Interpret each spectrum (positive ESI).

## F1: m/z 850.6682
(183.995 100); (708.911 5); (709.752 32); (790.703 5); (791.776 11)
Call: Tentatively the lipid PC 42:3 (C50H94NO8P, [M+H-H2O]+). Estimated probability 0.51. Eluted at 61.8 min.

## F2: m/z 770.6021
(146.982 23) = C2H5NaO4P+; (184.073 74); (339.289 6) = C21H39O3+; (367.320 6) = C23H43O3+; (381.336 9) = C24H45O3+; (393.336 7) = C25H45O3+; (565.555 37) = C37H73O3+; (587.537 12); (711.529 100) = C39H77NaO7P+ (C3H9N lost); (770.602 25) = C42H86NNaO7P+ (precursor)
Call: Best ion formula, uncertain: C42H86NNaO7P+. Class: Glycerophospholipids. Estimated probability 0.81. Eluted at 61.9 min.

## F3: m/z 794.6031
(146.982 36); (184.073 84) = C5H15NO4P+; (262.253 4) = C18H32N+; (307.299 8) = C21H39O+; (389.305 23) = C25H41O3+; (406.308 4) = C21H45NO4P+; (589.555 16) = C39H73O3+; (611.538 13) = C41H71O3+ (C5H14NO4P lost); (735.529 100) = C43H76O7P+ (C3H9N lost); (794.603 28) = C46H85NO7P+ (precursor)
Call: Likely the lipid PC O-38:5 (C46H84NO7P, [M+H]+). Estimated probability 0.88. Eluted at 61.9 min.

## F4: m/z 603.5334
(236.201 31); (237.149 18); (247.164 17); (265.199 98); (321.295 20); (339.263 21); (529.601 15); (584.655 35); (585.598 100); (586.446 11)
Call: Best ion formula, uncertain: C39H71O4+. Much of the strong signal is not assigned to this ion. Eluted at 61.8 min.

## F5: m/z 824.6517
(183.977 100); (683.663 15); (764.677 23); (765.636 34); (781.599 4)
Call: Best ion formula, uncertain: C48H91NO7P+. This scan alone may not settle the call. Estimated probability 0.70. Eluted at 61.7 min.

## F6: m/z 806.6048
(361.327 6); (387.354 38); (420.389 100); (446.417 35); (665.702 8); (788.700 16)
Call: Tentatively the lipid PE 42:4 (C47H86NO8P, [M+H-H2O]+). Estimated probability 0.56. Eluted at 61.6 min.

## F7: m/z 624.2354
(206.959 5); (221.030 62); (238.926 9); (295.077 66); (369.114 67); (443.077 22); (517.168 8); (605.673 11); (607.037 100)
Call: Reads as siloxane background ion. This scan alone may not settle the call. Estimated probability 0.93. Eluted at 61.9 min.

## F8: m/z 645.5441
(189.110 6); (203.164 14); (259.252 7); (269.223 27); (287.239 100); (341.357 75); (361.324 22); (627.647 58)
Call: The ion is C41H73O5+. This scan alone may not settle the call. Much of the strong signal is not assigned to this ion. Eluted at 61.8 min.

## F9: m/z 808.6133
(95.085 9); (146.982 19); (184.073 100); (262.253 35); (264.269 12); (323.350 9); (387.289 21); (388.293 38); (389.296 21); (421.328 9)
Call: Low-mass fragments fit 95.085 C7H11+. Eluted at 61.5 min.

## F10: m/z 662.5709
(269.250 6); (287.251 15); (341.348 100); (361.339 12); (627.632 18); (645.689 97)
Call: Best ion formula, uncertain: C41H76NO5+. This scan alone may not settle the call. Much of the strong signal is not assigned to this ion. Eluted at 61.7 min.

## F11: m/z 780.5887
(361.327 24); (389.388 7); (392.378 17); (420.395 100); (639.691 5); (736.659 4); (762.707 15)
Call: The ion is C45H83NO7P+. Class: Glycerophospholipids. This scan alone may not settle the call. Estimated probability 0.93. Eluted at 61.6 min.

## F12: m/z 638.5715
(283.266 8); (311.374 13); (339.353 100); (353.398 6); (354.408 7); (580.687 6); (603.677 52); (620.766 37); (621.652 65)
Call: Best ion formula, uncertain: C39H76NO5+. Much of the strong signal is not assigned to this ion. Eluted at 61.5 min.

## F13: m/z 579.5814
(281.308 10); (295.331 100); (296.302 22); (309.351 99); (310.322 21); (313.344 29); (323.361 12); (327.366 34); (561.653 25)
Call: Best ion formula, uncertain: C37H75N2O2+. Much of the strong signal is not assigned to this ion. Eluted at 61.7 min.

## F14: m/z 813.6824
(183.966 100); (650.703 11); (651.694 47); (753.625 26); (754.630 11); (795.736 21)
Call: Best ion formula, uncertain: C47H94N2O6P+. This scan alone may not settle the call. Eluted at 62.0 min.

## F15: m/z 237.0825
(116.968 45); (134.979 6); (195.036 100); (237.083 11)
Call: Reads as calcium adduct ion (CaC8H21O3S+). Estimated probability 0.93. Eluted at 61.9 min.

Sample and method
Source: Homo sapiens
Acquired on: LTQ Orbitrap Velos
Study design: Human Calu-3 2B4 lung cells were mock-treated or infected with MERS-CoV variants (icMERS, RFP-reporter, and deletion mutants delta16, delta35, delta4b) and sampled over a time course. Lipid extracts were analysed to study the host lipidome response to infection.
Treatment: MERS-CoV delta35 mutant infection
Time: 12 hours
Method: lipidomics, positive mode
Material: Calu-3 2B4 cells
Dataset: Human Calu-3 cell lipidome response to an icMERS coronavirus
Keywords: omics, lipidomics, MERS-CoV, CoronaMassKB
